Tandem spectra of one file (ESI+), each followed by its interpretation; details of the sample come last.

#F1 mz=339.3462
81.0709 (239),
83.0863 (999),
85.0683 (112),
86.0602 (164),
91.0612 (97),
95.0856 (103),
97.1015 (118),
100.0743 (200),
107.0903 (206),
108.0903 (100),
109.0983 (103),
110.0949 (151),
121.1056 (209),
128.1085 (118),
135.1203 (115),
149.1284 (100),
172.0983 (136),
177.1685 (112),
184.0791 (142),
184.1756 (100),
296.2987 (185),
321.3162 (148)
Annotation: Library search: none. No confident formula. By mass alone: 128.1085 C7H14NO+, 97.1015 C7H13+, 86.0602 C4H8NO+, 83.0863 C6H11+, 81.0709 C6H9+. RT 6.1 min.

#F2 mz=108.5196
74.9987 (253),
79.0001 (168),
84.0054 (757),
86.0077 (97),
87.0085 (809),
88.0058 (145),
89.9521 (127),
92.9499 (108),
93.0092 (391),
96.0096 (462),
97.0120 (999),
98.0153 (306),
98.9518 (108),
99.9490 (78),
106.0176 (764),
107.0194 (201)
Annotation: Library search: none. No confident formula. RT 6.3 min.

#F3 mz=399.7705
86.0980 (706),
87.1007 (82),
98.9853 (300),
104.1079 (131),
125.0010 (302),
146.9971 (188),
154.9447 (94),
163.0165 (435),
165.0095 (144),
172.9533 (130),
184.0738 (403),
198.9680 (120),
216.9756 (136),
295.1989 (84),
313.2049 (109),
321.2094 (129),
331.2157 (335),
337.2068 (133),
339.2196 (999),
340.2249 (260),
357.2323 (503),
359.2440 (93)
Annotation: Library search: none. No confident formula. By mass alone: 104.1079 C5H14NO+, 86.0980 C5H12N+. RT 6.3 min.

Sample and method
Organism: Mus musculus
Acquired on: maXis
Health: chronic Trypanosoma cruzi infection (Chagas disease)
Material: heart tissue
Study: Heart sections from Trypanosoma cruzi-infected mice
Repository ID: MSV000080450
